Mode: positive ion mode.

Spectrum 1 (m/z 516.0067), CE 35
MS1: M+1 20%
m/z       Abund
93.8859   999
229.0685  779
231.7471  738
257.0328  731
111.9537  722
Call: Likely inorganic or metal-containing ion. tR 2.6 min.

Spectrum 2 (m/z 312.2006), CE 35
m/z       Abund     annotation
86.0959   999       C5H12N+
70.0647   494       C4H8N+
87.0436   305       C4H7O2+
89.0593   152       C4H9O2+
72.0804   145       C4H10N+
133.0852  101       C6H13O3+
128.0697  93        C6H10NO2+
131.0696  90        C6H11O3+
130.0857  90        C6H12NO2+
142.0855  68        C7H12NO2+
Call: Tentative composition C13H30NO7+. This scan alone may not settle the call. The spectrum may be mixed. tR 2.6 min.

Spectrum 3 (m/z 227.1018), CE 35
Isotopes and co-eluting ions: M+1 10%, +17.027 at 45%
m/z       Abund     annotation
128.0700  999       C6H10NO2+ (loss of C4H5NO2)
72.0804   191       C4H10N+
86.0960   107       C5H12N+
84.0803   60        C5H10N+
82.0646   44        C5H8N+
Call: Ion C10H15N2O4+, likely [M+H]+ of C10H14N2O4; structure open. Class: Carboxylic acids and derivatives. tR 2.6 min.

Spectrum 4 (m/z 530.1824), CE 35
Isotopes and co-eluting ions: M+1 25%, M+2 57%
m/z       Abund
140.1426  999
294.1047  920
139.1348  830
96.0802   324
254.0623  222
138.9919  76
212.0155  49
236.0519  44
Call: Unknown. tR 2.6 min.

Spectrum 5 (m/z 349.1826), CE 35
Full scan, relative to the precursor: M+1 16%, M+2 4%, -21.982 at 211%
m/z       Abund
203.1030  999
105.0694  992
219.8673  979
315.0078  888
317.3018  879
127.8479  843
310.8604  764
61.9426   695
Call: The ion is C14H30NaO8+. This ion alone may not settle the call. Some main peaks are unassigned, so the spectrum may be mixed. tR 2.6 min.

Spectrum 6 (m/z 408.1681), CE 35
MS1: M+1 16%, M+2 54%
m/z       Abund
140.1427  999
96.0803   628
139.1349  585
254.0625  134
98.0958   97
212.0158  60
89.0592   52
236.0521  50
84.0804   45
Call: No annotation. tR 2.7 min.

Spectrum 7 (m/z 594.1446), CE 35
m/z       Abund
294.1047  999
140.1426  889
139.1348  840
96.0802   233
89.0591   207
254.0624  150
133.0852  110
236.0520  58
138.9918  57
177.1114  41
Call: No confident match or formula. The spectrum may be mixed. tR 2.7 min.

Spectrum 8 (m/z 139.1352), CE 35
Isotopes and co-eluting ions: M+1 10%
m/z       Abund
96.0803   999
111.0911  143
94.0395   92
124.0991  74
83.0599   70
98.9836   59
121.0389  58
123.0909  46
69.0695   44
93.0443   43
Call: No annotation. tR 2.7 min.

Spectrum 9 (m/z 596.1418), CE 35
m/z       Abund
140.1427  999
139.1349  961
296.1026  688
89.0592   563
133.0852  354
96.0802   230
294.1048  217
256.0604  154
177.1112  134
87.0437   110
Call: No annotation. The spectrum may be mixed. tR 2.7 min.

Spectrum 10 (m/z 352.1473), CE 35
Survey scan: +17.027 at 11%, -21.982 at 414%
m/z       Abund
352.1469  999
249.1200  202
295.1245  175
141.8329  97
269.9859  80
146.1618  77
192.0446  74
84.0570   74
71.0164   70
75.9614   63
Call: The ion is C14H23N3NaO6+. This ion alone may not settle the call. tR 2.7 min.

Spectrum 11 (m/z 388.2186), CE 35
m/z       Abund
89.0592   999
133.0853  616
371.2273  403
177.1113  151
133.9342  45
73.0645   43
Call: Unknown. The spectrum may be mixed. tR 2.8 min.

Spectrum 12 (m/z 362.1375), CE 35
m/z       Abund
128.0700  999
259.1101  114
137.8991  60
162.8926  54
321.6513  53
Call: Ranked ion formulas (unconfirmed): C22H20NO4+ (65% of fragment height). Under C22H20NO4+: peaks explained: 259.1101 C19H15O+, 128.0700 C6H10NO2+. tR 2.8 min.

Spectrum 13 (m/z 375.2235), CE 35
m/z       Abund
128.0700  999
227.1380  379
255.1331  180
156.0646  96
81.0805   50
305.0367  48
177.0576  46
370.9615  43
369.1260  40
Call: No annotation. tR 2.8 min.

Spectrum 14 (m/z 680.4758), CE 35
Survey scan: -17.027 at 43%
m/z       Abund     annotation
495.2650  999       C30H40O4P+
663.4514  857       C42H64O4P+ (loss of NH3)
439.2027  470
551.3262  461       C34H48O4P+
607.3890  458       C38H56O4P+ (loss of C4H11N)
383.1401  386
133.0856  161
89.0592   143
327.0760  131       C18H16O4P+
177.1109  93
Call: Likely Tris(2,4-di-tert-butylphenyl)phosphate, CC(C)(C)c1ccc(OP(=O)(Oc2ccc(C(C)(C)C)cc2C(C)(C)C)Oc2ccc(C(C)(C)C)cc2C(C)(C)C)c(C(C)(C)C)c1 or a close isomer (C42H63O4P, [M+NH4]+). tR 2.8 min.
Structure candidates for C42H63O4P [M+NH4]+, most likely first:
41% Tris(2,4-di-tert-butylphenyl)phosphate, CC(C)(C)c1ccc(OP(=O)(Oc2ccc(C(C)(C)C)cc2C(C)(C)C)Oc2ccc(C(C)(C)C)cc2C(C)(C)C)c(C(C)(C)C)c1
59% none of these

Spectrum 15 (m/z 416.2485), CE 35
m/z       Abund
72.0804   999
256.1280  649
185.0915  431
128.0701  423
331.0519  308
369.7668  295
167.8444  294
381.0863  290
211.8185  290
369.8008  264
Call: Unknown. The spectrum may be mixed. tR 2.8 min.

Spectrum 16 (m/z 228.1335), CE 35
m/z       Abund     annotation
98.0595   999       C5H8NO+
70.0647   359       C4H8N+
126.0544  326       C6H8NO2+
169.0965  128       C8H13N2O2+ (loss of C2H5NO)
210.1229  79        C10H16N3O2+ (loss of H2O)
197.0913  46        C9H13N2O3+ (loss of CH5N)
210.1669  44
96.0805   44        C6H10N+
Call: Ion C10H18N3O3+, likely [M+H]+ of C10H17N3O3; structure open. Class: Carboxylic acids and derivatives. The spectrum may be mixed. tR 2.8 min.
Structure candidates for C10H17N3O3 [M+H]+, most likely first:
20% CNC(=O)C(C)NC(=O)C1CCCN1C=O (in silico)
80% none of these

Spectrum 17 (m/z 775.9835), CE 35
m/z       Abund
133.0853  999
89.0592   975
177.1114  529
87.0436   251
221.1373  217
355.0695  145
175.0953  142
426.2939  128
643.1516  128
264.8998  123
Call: No confident match or formula. The spectrum may be mixed. tR 2.8 min.

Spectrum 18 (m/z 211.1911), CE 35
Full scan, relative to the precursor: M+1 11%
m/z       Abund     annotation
70.0647   999       C4H8N+
112.0863  142       C5H10N3+ (loss of C6H13N)
98.9836   67
Call: Tentative composition C11H23N4+. tR 2.8 min.

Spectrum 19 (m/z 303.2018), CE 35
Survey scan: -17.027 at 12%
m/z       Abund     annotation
59.0600   999       C2H7N2+
167.1171  75        C9H15N2O+
129.9543  69
207.1586  57
154.1660  56
118.8903  54
Call: Tentative composition C13H27N4O4+. This ion alone may not settle the call. tR 2.8 min.

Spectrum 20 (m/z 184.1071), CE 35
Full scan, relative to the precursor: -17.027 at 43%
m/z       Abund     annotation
139.0859  999       C7H11N2O+ (loss of CH3NO)
82.0647   372       C5H8N+
111.0910  255       C6H11N2+ (loss of C2H3NO2)
70.0648   238       C4H8N+
58.0648   221       C3H8N+
85.0611   135
74.9120   134
92.9209   118
Call: Ion C8H14N3O2+, likely [M+H]+ of C8H13N3O2; structure open. tR 2.9 min.

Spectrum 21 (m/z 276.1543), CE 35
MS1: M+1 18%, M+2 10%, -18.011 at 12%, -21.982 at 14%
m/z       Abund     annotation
114.0544  999       C5H8NO2+
142.0495  351       C6H8NO3+
231.0964  345       C9H15N2O5+ (loss of C2H7N)
86.0596   248       C4H8NO+
99.9273   179
145.8177  165
205.1553  163
152.8121  155
153.9761  154
87.1169   150       C6H15+
Call: Tentative composition C11H22N3O5+. tR 2.9 min.

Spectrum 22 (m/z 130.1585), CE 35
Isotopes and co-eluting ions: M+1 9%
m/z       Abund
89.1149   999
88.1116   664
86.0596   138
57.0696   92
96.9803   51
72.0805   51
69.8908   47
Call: The ion is C8H20N+. Some main peaks are unassigned, so the spectrum may be mixed. tR 2.9 min.

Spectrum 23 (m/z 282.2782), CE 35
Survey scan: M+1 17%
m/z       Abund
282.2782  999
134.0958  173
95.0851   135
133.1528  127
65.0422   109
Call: The ion is C18H36NO+. tR 2.9 min.

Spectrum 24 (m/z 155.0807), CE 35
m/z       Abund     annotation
155.0808  999       precursor
70.0647   865       C4H8N+ (loss of C3H3NO2)
82.0647   370       C5H8N+ (loss of C2H3NO2)
127.0859  267       C6H11N2O+ (loss of CO)
98.0595   120       C5H8NO+ (loss of C2H3NO)
85.0392   84        C3H5N2O+ (loss of C4H6O)
99.0911   77        C5H11N2+ (loss of C2O2)
55.0539   46        C4H7+
69.0569   43
73.0757   42        C3H9N2+ (loss of C4H2O2)
Call: Likely Cyclo-prolylglycine, O=C1NCC(=O)N2CCCC12 or a close isomer (C7H10N2O2, [M+H]+). Class: Carboxylic acids and derivatives. tR 3.0 min.
Structure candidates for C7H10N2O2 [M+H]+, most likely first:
45% Cyclo-prolylglycine, O=C1NCC(=O)N2CCCC12
55% none of these

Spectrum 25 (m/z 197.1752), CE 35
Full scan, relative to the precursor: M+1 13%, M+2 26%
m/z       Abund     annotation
70.0647   999       C4H8N+
112.0863  168       C5H10N3+ (loss of C5H11N)
Call: Ion C10H21N4+, likely [M+H]+ of C10H20N4; structure open. tR 3.0 min.

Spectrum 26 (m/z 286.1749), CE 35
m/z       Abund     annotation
86.0595   999       C4H8NO+
88.0751   939       C4H10NO+
85.0279   735       C4H5O2+
98.0595   574       C5H8NO+
86.0959   563       C5H12N+
70.0647   371       C4H8N+
145.0964  296       C6H13N2O2+
212.1268  203       C11H18NO3+ (loss of C2H6N2O)
126.0544  145       C6H8NO2+
109.0908  108
Call: Ion C13H24N3O4+, likely [M+H]+ of C13H23N3O4; structure open. The spectrum may be mixed. tR 3.0 min.

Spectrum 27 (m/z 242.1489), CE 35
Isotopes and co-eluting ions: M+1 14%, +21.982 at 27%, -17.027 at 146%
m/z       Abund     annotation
86.0959   999       C5H12N+
197.1275  735       C10H17N2O2+ (loss of CH3NO)
84.0439   688       C4H6NO+
182.1527  77
141.0652  69        C6H9N2O2+
129.0651  68        C5H9N2O2+
70.0647   53        C4H8N+
225.1223  44        C11H17N2O3+ (loss of NH3)
Call: Tentatively CC(C)CC1NC(=O)C(CCC(N)=O)NC1=O or a related isomer (C11H19N3O3, [M+H]+). tR 3.0 min.
Structure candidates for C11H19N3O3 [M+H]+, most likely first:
63% CC(C)CC1NC(=O)C(CCC(N)=O)NC1=O
37% none of these

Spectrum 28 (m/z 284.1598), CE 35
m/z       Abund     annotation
128.0700  999       C6H10NO2+
156.0649  119       C7H10NO3+
227.1019  100       C10H15N2O4+ (loss of C3H7N)
97.0645   61        C6H9O+
70.0648   59        C4H8N+
96.0422   52
71.8978   52
Call: Tentative composition C13H22N3O4+. The spectrum may be mixed. tR 3.1 min.

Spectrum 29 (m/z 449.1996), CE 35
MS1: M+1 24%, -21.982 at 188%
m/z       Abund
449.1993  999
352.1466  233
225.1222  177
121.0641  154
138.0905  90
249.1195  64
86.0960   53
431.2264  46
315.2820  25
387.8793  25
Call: Unknown. tR 3.1 min.

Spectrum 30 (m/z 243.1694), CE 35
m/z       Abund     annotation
86.0959   999       C5H12N+
84.0439   888       C4H6NO+
132.1012  467       C6H14NO2+
197.1276  307       C10H17N2O2+ (loss of C2H6O)
70.0647   226       C4H8N+
56.0491   43        C3H6N+
Call: Tentative composition C12H23N2O3+. Class: Carboxylic acids and derivatives. The spectrum may be mixed. tR 3.1 min.

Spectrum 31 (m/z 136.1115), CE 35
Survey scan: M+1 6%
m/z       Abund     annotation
136.1114  999       precursor
91.0537   139       C7H7+ (loss of C2H7N)
67.0538   70        C5H7+ (loss of C4H7N)
121.0881  55        C8H11N+•
120.0801  49        C8H10N+ (loss of CH4)
93.0693   25        C7H9+ (loss of C2H5N)
80.0491   23        C5H6N+ (loss of C4H8)
55.0539   22        C4H7+ (loss of C5H7N)
71.8877   14
134.0952  14
Call: The ion is C9H14N+. This scan alone may not settle the call. tR 3.1 min.

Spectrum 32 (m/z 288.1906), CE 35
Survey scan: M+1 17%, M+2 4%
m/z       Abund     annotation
86.0959   999       C5H12N+
84.0439   156       C4H6NO+
132.1012  145       C6H14NO2+
197.1275  142       C10H17N2O2+ (loss of C3H9NO2)
171.1120  116       C8H15N2O2+
243.1324  103       C11H19N2O4+ (loss of C2H7N)
72.0804   92        C4H10N+
126.0544  87        C6H8NO2+
129.8858  78
64.9364   75
Call: Tentative composition C13H26N3O4+. tR 3.1 min.

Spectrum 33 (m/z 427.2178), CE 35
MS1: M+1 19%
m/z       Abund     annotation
128.0699  999       C6H10NO2+
173.0912  511       C7H13N2O3+
227.1379  318       C11H19N2O3+
116.0699  257       C5H10NO2+
255.1328  197       C12H19N2O4+
312.1539  97        C14H22N3O5+
70.0647   68        C4H8N+
156.0647  50        C7H10NO3+
Call: Tentative composition C19H31N4O7+. tR 3.1 min.

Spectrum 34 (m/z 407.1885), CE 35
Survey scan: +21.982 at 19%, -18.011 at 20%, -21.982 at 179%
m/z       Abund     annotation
407.1885  999       precursor
349.1825  169       C15H26N4NaO4+ (loss of C2H2O2)
336.1520  154       C14H23N3NaO5+ (loss of C3H5NO)
223.0681  102       C8H12N2NaO4+
250.1515  83        C11H21N3NaO2+
129.9727  40
178.9183  37
66.0880   35
197.1637  34        C11H21N2O+
Call: Ion C17H28N4NaO6+, likely [M+Na]+ of C17H28N4O6; structure open. tR 3.2 min.

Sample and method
Source: Homo sapiens
Mass spectrometer: Obitrap ID-X Tribrid
Time: 2-10 days (fresh, pre-placement)
Method: HILIC, positive ESI, metabolomics
Material: tibial bone
Decomposition stage: Fresh
Clinical group: deceased body donor
Data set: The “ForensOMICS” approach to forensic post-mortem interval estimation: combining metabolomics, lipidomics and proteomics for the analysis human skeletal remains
